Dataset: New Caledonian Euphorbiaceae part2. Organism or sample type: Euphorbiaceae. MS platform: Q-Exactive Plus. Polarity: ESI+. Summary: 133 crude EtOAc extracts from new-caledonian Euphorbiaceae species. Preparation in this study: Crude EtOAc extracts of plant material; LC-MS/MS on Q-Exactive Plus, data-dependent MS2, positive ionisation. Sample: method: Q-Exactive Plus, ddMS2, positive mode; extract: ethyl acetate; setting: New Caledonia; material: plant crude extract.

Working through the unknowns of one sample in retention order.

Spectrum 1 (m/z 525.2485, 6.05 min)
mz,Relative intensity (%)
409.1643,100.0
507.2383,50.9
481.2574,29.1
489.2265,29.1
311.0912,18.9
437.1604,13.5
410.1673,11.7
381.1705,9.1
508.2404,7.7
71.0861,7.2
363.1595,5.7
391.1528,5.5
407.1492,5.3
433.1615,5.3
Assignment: By mass alone: 71.0861 C5H11+. No confident formula. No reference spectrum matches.

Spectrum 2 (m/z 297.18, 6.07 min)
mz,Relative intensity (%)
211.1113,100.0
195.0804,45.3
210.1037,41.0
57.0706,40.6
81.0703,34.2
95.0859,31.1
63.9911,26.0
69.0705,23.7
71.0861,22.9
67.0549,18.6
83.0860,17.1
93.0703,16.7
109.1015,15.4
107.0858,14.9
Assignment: By mass alone: 109.1015 C8H13+, 107.0858 C8H11+, 95.0859 C7H11+, 93.0703 C7H9+, 83.0860 C6H11+, 81.0703 C6H9+, 71.0861 C5H11+, 69.0705 C5H9+, 67.0549 C5H7+. No confident formula. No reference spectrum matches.

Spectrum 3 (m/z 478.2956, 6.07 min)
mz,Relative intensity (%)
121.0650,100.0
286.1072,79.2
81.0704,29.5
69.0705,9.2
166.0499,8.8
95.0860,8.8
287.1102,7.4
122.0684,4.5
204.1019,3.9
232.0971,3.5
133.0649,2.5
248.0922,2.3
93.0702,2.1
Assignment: By mass alone: 121.0650 C8H9O+, 95.0860 C7H11+, 81.0704 C6H9+, 69.0705 C5H9+. No confident formula. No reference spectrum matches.

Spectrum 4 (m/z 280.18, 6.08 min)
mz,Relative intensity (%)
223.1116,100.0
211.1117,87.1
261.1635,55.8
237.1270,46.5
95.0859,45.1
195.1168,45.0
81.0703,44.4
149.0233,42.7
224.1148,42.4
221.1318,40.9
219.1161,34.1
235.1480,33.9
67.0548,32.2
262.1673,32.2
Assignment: By mass alone: 95.0859 C7H11+, 81.0703 C6H9+, 67.0548 C5H7+. No confident formula. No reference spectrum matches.

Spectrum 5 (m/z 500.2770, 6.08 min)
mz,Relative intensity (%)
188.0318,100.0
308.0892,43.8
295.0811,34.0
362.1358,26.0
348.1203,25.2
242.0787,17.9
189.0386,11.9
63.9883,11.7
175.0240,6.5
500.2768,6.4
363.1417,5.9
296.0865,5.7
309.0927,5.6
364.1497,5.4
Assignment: No confident formula. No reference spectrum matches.

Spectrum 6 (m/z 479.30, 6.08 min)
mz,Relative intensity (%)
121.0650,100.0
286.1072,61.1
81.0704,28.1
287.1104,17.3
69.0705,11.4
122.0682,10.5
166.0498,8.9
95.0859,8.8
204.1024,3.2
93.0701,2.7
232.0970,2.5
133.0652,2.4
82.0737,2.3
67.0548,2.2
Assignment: By mass alone: 121.0650 C8H9O+, 95.0859 C7H11+, 81.0704 C6H9+, 69.0705 C5H9+. No confident formula. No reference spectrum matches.

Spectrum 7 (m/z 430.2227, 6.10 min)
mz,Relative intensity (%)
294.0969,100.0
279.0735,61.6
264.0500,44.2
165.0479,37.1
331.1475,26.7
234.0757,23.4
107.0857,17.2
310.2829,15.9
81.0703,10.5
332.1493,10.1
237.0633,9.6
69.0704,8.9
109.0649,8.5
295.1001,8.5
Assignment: By mass alone: 109.0649 C7H9O+, 107.0857 C8H11+, 81.0703 C6H9+, 69.0704 C5H9+. No confident formula. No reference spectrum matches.

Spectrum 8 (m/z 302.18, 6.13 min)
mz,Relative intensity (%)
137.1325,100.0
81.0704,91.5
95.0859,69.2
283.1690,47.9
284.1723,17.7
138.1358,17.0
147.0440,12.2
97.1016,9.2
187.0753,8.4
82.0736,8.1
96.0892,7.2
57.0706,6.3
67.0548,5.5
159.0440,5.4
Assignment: By mass alone: 137.1325 C10H17+, 97.1016 C7H13+, 95.0859 C7H11+, 81.0704 C6H9+, 67.0548 C5H7+, 57.0706 C4H9+. No confident formula. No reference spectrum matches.

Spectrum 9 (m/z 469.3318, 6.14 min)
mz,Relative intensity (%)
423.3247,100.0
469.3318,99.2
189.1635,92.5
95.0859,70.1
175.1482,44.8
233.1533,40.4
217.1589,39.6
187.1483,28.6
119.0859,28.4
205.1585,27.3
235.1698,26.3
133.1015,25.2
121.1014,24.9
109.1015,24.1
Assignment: By mass alone: 133.1015 C10H13+, 121.1014 C9H13+, 119.0859 C9H11+, 109.1015 C8H13+, 95.0859 C7H11+. No confident formula. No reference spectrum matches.

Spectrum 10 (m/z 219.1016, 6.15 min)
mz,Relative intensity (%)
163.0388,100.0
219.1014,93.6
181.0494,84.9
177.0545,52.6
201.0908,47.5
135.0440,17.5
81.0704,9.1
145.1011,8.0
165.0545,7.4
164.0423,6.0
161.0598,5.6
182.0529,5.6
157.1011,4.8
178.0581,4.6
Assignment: By mass alone: 145.1011 C11H13+, 81.0704 C6H9+. No confident formula. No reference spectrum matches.

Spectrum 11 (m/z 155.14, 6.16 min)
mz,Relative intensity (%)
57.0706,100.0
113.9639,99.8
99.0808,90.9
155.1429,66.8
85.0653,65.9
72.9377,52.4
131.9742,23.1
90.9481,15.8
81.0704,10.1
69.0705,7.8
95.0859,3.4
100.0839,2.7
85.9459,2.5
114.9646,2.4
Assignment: No confident formula. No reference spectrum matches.

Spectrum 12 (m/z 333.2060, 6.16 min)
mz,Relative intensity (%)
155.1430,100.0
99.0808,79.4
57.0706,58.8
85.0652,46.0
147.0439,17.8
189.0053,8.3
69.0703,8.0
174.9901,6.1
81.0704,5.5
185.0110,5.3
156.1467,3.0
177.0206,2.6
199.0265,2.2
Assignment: By mass alone: 155.1430 C10H19O+, 99.0808 C6H11O+, 85.0652 C5H9O+, 81.0704 C6H9+, 69.0703 C5H9+. No confident formula. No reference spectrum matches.

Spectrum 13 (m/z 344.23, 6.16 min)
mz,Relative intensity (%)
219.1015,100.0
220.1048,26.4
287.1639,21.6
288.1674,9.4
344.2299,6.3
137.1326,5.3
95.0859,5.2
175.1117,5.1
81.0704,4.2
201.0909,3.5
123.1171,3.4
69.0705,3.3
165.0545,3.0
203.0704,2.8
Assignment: Ion formula C22H31O3+; adduct and structure open. The selected precursor is its M+1 isotope peak. Estimated probability 0.94.

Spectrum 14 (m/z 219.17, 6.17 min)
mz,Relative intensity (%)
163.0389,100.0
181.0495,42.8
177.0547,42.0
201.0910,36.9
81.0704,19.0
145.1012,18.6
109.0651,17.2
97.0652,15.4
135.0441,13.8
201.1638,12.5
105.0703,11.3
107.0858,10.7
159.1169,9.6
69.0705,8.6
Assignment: By mass alone: 69.0705 C5H9+. No confident formula. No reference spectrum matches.

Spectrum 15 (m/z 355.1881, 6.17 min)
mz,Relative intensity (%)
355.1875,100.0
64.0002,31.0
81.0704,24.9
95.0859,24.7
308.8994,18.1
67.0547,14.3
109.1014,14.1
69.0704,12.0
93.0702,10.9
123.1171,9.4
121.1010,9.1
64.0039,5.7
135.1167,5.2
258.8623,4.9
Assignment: By mass alone: 135.1167 C10H15+, 123.1171 C9H15+, 121.1010 C9H13+, 109.1014 C8H13+, 95.0859 C7H11+, 93.0702 C7H9+, 81.0704 C6H9+, 69.0704 C5H9+, 67.0547 C5H7+. No confident formula. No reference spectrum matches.
